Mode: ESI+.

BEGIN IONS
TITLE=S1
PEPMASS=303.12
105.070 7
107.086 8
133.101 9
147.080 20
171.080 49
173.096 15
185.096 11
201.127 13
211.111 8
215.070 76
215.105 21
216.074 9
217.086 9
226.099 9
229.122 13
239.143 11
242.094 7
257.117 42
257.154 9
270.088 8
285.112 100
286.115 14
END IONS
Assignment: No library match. No formula scored well. Low-mass fragments fit 107.086 C8H11+, 105.070 C8H9+. Elutes at 3.7 min.

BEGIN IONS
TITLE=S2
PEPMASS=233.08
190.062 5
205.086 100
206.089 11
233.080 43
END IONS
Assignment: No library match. No formula scored well. Elutes at 3.8 min.

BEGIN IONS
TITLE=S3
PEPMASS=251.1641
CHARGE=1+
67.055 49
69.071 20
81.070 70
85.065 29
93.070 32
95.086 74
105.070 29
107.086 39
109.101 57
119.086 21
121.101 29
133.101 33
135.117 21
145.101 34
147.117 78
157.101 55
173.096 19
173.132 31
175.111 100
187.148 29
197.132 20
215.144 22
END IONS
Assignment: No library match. No formula scored well. Low-mass fragments fit 173.132 C13H17+, 147.117 C11H15+, 145.101 C11H13+, 119.086 C9H11+, 109.101 C8H13+, 107.086 C8H11+, 105.070 C8H9+, 95.086 C7H11+, 93.070 C7H9+, 85.065 C5H9O+, 81.070 C6H9+, 69.071 C5H9+, 67.055 C5H7+. Elutes at 3.8 min.

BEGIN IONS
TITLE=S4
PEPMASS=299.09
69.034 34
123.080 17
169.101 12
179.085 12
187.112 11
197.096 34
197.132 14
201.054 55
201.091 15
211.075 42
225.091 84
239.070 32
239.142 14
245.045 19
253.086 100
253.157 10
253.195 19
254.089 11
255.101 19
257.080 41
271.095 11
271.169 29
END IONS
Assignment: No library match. No formula scored well. Low-mass fragments fit 169.101 C13H13+, 123.080 C8H11O+, 69.034 C4H5O+. Elutes at 3.9 min.

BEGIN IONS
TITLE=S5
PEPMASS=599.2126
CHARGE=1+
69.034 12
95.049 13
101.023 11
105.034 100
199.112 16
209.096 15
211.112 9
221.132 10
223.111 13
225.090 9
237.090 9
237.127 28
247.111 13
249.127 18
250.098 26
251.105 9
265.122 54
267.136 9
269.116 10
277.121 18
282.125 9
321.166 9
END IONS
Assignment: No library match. No formula scored well. Low-mass fragments fit 101.023 C4H5O3+, 95.049 C6H7O+, 69.034 C4H5O+. Elutes at 4.0 min.

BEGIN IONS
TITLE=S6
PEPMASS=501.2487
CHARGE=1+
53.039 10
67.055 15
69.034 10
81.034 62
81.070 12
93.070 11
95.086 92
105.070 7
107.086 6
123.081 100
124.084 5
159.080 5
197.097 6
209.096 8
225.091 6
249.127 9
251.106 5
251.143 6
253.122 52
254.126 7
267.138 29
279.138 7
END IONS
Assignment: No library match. No formula scored well. Low-mass fragments fit 123.081 C8H11O+, 107.086 C8H11+, 105.070 C8H9+, 95.086 C7H11+, 93.070 C7H9+, 81.070 C6H9+, 81.034 C5H5O+, 69.034 C4H5O+, 67.055 C5H7+, 53.039 C4H5+. Elutes at 4.0 min.

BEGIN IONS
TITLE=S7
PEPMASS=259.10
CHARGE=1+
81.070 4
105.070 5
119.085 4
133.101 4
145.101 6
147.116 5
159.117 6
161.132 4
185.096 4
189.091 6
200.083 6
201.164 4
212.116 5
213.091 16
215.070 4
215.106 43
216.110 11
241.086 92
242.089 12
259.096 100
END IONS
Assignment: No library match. No formula scored well. Low-mass fragments fit 145.101 C11H13+, 105.070 C8H9+. Elutes at 4.2 min.

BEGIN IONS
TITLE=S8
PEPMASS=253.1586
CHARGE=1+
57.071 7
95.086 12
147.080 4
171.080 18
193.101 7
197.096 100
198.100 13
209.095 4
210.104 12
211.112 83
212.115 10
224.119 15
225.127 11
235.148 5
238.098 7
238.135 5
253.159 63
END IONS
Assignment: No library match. No formula scored well. Low-mass fragments fit 95.086 C7H11+, 57.071 C4H9+. Elutes at 4.3 min.

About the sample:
Species: Euphorbiaceae
Mass spectrometer: Q-Exactive Plus
Preparation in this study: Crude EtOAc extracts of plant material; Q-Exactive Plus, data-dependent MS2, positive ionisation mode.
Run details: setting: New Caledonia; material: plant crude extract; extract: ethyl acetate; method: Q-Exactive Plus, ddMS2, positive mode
Study: New Caledonian Euphorbiaceae part1
Keywords: euphorbiaceae, new-caledonia
